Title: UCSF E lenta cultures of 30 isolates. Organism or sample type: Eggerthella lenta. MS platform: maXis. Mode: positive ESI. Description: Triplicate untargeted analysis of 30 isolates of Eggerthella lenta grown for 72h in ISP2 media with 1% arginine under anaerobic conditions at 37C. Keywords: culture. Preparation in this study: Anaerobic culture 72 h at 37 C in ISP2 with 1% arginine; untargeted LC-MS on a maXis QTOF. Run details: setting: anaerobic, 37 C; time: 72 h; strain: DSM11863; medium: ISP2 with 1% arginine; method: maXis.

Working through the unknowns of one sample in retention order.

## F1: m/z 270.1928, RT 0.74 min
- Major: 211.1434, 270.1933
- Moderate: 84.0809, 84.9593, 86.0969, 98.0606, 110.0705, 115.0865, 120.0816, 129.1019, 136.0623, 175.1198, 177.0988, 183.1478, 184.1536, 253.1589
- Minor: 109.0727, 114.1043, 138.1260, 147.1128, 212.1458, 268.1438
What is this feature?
Ion formula probably C12H24N5O2+. This scan alone may not settle the call. Confidence 0.66.
Structure candidates for C12H23N5O2 [M+H]+, most likely first: cyclo(L-Leu-Arg), CC(C)CC1NC(=O)C(CCCNC(=N)N)NC1=O, p=24% | CCC(C)C1NC(=O)C(CCCNC(=N)N)NC1=O (in silico), p=3% | other, p=73%
Annotated peaks: m/z 84.0809 C5H10N+ | m/z 86.0969 C5H12N+ | m/z 98.0606 C5H8NO+ | m/z 110.0705 C5H8N3+ | m/z 115.0865 C5H11N2O+ | m/z 120.0816 C8H10N+ | m/z 129.1019 C6H13N2O+ | m/z 136.0623 C5H6N5+ | m/z 147.1128 C6H15N2O2+ | m/z 175.1198 C6H15N4O2+ | m/z 270.1933 precursor

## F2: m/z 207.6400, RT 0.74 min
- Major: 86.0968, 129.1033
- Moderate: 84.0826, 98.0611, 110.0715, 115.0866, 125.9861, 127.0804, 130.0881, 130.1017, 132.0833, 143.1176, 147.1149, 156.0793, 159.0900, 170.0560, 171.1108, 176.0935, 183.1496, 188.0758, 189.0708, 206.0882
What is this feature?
No confident formula. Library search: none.

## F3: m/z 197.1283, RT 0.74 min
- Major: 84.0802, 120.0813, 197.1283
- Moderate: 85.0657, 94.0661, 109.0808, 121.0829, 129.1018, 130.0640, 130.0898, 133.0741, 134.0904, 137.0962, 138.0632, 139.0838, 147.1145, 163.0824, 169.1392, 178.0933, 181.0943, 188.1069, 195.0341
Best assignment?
Ion formula probably C10H17N2O2+.

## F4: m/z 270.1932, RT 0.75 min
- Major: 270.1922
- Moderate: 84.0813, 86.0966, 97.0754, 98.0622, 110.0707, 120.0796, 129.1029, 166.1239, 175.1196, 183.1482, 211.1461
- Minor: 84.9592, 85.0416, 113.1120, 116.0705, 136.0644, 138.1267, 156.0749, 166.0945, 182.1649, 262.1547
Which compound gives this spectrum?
Ion formula probably C12H24N5O2+. This scan alone may not settle the call. Confidence 0.64.
Structure candidates for C12H23N5O2 [M+H]+, most likely first: cyclo(L-Leu-Arg), CC(C)CC1NC(=O)C(CCCNC(=N)N)NC1=O, p=20% | CCC(C)C1NC(=O)C(CCCNC(=N)N)NC1=O (in silico), p=3% | other, p=77%
Annotated peaks: m/z 84.0813 C5H10N+ | m/z 86.0966 C5H12N+ | m/z 97.0754 C5H9N2+ | m/z 110.0707 C5H8N3+ | m/z 116.0705 C5H10NO2+ | m/z 129.1029 C6H13N2O+ | m/z 136.0644 C7H8N2O+• | m/z 166.1239 C10H16NO+ | m/z 175.1196 C6H15N4O2+ | m/z 182.1649 C10H20N3+ | m/z 270.1922 precursor

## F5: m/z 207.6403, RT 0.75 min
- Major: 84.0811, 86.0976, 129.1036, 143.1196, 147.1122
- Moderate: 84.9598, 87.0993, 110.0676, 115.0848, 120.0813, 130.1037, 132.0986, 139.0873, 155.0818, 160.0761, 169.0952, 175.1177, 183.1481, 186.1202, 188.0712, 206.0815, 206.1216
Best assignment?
No confident formula. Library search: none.

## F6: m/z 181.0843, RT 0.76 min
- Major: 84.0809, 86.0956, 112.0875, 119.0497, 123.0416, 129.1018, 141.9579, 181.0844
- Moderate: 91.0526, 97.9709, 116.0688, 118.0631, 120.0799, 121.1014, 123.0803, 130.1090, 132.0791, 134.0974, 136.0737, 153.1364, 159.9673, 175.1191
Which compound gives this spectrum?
Low-mass fragments fit 121.1014 C9H13+. No confident formula. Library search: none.

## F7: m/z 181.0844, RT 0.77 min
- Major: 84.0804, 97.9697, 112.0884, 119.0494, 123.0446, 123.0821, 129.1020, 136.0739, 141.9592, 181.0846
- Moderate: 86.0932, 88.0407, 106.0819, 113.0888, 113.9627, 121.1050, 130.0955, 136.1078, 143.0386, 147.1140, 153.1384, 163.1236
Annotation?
Low-mass fragments fit 123.0446 C7H7O2+. No confident formula. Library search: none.

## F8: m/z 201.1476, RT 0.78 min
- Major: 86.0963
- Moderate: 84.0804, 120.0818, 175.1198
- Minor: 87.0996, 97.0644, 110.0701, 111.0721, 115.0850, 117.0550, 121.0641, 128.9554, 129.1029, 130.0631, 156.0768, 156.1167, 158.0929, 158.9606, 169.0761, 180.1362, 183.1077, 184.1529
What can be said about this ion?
Low-mass fragments fit 129.1029 C6H13N2O+. No confident formula. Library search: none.

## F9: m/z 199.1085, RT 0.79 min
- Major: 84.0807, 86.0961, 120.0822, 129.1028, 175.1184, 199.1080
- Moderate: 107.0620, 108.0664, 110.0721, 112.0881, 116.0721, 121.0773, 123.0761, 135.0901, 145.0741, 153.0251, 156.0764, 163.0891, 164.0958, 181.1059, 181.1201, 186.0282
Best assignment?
The ion is C9H15N2O3+. This scan alone may not settle the call. Confidence 0.91.
Structure candidates for C9H14N2O3 [M+H]+, most likely first: 2-Methyl-3-(2',3',4'-trihydroxybutyl)pyrazine, Cc1nccnc1CC(O)C(O)CO, p=33% | 4-(6-methylpyrazin-2-yl)butane-1,2,3-triol, Cc1cncc(CC(O)C(O)CO)n1, p=8% | other, p=59%
Annotated peaks: m/z 84.0807 C5H10N+ | m/z 86.0961 C5H12N+ | m/z 108.0664 C3H10NO3+ | m/z 121.0773 C7H9N2+ | m/z 123.0761 C3H11N2O3+ | m/z 129.1028 C6H13N2O+ | m/z 164.0958 C9H12N2O+• | m/z 199.1080 precursor

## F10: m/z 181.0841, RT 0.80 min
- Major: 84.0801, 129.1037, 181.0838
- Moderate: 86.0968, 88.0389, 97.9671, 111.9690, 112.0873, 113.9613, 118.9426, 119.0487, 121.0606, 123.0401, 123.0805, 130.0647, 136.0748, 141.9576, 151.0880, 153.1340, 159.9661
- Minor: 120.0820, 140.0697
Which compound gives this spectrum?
Low-mass fragments fit 130.0647 C9H8N+. No confident formula. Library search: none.

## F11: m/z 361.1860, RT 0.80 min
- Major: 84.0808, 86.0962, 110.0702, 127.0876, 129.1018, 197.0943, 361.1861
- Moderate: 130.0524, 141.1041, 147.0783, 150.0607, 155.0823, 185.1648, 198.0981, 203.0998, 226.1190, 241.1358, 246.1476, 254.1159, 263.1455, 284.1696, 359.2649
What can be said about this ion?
Low-mass fragments fit 127.0876 C6H11N2O+, 86.0962 C5H12N+, 84.0808 C5H10N+. No confident formula. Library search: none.

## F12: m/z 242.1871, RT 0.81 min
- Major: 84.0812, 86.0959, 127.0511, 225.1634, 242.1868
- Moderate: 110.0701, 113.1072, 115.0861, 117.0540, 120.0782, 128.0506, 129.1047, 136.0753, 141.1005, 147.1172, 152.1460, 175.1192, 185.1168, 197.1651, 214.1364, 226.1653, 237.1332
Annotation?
The ion is C12H24N3O2+. This scan alone may not settle the call.

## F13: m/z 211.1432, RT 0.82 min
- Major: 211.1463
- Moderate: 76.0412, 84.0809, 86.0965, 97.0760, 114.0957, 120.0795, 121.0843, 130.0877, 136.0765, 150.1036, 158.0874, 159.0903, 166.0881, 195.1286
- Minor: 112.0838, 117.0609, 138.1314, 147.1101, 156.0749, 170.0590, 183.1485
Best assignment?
Mass differences fit CO to 183.1485, C3H9NO2 to 120.0795. Low-mass fragments fit 136.0765 C8H10NO+, 97.0760 C5H9N2+, 86.0965 C5H12N+, 84.0809 C5H10N+. No confident formula. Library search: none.

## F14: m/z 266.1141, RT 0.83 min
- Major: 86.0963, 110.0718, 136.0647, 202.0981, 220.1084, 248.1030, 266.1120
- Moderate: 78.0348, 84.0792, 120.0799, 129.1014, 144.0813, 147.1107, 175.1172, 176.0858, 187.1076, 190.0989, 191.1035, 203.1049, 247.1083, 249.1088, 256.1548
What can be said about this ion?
Mass differences fit H2O to 248.1030, CH2O2 to 220.1084, CH2O2 + H2O to 202.0981. Tentative formulas, best first: C12H16N3O4+ (60% of fragment height). If right, neutral C12H15N3O4, [M+H]+. Assuming C12H16N3O4+: assigned ions: 248.1030 C12H14N3O3+, 220.1084 C11H14N3O2+, 202.0981 C11H12N3O+, 144.0813 C10H10N+, 110.0718 C5H8N3+, 86.0963 C5H12N+, 78.0348 C5H4N+. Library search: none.

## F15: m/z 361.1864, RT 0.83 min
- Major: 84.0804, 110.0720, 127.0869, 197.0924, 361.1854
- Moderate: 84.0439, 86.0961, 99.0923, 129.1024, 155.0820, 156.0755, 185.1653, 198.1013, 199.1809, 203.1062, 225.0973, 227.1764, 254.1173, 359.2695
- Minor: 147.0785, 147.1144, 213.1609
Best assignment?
Low-mass fragments fit 99.0923 C5H11N2+, 86.0961 C5H12N+, 84.0804 C5H10N+, 84.0439 C4H6NO+. No confident formula. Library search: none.
